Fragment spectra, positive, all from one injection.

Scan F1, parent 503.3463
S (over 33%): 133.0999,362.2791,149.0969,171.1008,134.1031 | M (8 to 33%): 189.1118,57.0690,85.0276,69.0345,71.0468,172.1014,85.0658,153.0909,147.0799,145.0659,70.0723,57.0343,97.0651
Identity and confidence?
Candidate ion formulas, none certain: C29H47N2O5+ (score 0.31, explains 85%). Elutes at 1023 s.

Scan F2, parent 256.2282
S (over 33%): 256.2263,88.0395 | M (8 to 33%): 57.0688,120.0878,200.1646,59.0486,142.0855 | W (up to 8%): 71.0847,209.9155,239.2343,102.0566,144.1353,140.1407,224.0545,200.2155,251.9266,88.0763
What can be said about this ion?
Losses from the precursor: C4H8 to 200.1646. Elutes at 1012 s.

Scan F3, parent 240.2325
S (over 33%): 240.2327 [C15H30NO+ (precursor)] | M (8 to 33%): 69.0687 [C5H9+],72.0448 [C3H6NO+],73.0253,57.0677 | W (up to 8%): 127.0388,83.0458,56.0492 [C3H6N+],194.1873 [C13H24N+ (C2H6O lost)],222.2156,137.0591,182.2012,121.0983,222.8039,222.8195,73.0628
What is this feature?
Ion formula probably C15H30NO+. (p = 0.54). Elutes at 1017 s.

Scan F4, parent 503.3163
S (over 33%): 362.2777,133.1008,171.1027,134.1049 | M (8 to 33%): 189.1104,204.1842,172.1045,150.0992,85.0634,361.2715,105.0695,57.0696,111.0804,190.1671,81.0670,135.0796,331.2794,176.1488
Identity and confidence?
[M+NH4]+ of C29H40O6; a weak lead is CCCc1ccc(C2OC(C(O)CO)C3OC(c4ccc(CCC)cc4)OC(CCC)C3O2)cc1 or something close to it. The selected precursor is its M+1 isotope peak. (p = 0.53). Elutes at 1022 s.

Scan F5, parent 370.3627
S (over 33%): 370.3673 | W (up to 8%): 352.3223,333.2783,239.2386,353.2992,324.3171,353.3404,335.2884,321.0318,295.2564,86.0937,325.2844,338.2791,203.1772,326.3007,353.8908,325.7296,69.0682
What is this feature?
Unassigned. Elutes at 1014 s.

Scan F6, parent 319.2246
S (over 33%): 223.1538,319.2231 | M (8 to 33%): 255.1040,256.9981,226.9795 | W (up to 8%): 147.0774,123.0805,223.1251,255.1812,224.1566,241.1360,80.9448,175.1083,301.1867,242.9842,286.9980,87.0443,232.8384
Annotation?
Candidate ion formulas, none certain: C15H31N2O5+ (score 0.17, explains 51%). Elutes at 1011 s.

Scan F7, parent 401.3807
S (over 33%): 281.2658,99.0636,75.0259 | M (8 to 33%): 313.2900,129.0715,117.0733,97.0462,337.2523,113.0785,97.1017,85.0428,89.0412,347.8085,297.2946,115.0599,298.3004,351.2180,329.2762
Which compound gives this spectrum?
Unknown. Elutes at 1030 s.

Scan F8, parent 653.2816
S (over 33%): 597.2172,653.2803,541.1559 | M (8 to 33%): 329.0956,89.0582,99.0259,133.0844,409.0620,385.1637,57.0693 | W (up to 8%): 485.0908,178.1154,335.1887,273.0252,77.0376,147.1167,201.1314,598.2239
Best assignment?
Losses from the precursor: C4H8 to 597.2172. Elutes at 1013 s.

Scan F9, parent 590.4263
S (over 33%): 531.2465,104.1071,133.0883,89.0601 | M (8 to 33%): 86.0965,291.2344,71.0864 [C5H11+],247.2075 [C17H27O+],307.2741 | W (up to 8%): 532.2516,177.1122,573.3991 [C31H57O9+ (NH3 lost)],146.9786,106.0873,165.0891 [C10H13O2+],147.0808 [C10H11O+],121.0616,109.0621
Annotation?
Composition C31H60NO9+; not identified further. (p = 0.98). Elutes at 1030 s.

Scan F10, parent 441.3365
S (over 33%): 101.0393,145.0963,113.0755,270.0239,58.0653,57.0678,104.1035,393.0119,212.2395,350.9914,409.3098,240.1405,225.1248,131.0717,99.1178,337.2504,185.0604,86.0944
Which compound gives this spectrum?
Losses from the precursor: CH4O to 409.3098. Elutes at 1015 s.

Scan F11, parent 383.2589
S (over 33%): 205.1214 [C13H17O2+],191.1421 [C13H19O+],383.2585 [C25H35O3+ (precursor)] | M (8 to 33%): 327.1963 [C21H27O3+ (C4H8 lost)],193.1215 [C12H17O2+],324.3243,135.0811 [C9H11O+],163.1104 [C11H15O+] | W (up to 8%): 131.0511,355.2645 [C24H35O2+ (CO lost)],131.0323,235.1933,211.0829,99.0233,192.1415,324.2889,351.2127,57.0701
Best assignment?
Ion C25H35O3+, likely [M+H]+ of C25H34O3; structure open. (p = 0.83). Elutes at 1022 s.

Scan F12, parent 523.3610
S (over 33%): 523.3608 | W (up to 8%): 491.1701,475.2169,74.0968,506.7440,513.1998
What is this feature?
Ion formula probably C28H52NaO7+. This ion alone may not settle the call. Elutes at 1021 s.

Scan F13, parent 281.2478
S (over 33%): 281.2469 [C18H33O2+ (precursor)] | M (8 to 33%): 113.0951 [C7H13O+],127.1118 [C8H15O+],263.2340 [C18H31O+ (H2O lost)] | W (up to 8%): 211.1711 [C13H23O2+ (C5H10 lost)],109.0985,71.0488 [C4H7O+],265.1740,147.1192,167.1261,169.9190,97.1012 [C7H13+],249.9670,127.1403,153.1322,148.9554
What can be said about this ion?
Ion formula probably C18H33O2+. (p = 0.79). Elutes at 1020 s.

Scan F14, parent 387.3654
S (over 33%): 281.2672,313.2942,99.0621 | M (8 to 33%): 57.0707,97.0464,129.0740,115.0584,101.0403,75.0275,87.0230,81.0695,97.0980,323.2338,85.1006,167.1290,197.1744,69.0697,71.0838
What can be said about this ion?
Unknown. Elutes at 1016 s.

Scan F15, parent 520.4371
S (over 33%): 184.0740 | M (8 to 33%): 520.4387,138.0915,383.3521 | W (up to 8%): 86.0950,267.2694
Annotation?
Candidate ion formulas, none certain: C32H58NO4+ (score 0.75, explains 91%); C29H62NO4S+ (score 0.10, explains 91%). If C32H58NO4+: peaks explained: 383.3521 C24H47O3+, 184.0740 C12H10NO+, 138.0915 C8H12NO+. Elutes at 1027 s.

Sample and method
Species: Mus musculus
Mass spectrometer: 6545 Q-TOF LC/MS
Latitude and longitude as deposited: 40.00 N, 83.02 W
Material: bronchoalveolar lavage fluid
Treatment: ARDS, LPS
Extract: chloroform-methanol-water (1:3:1)
Health: ARDS
Title: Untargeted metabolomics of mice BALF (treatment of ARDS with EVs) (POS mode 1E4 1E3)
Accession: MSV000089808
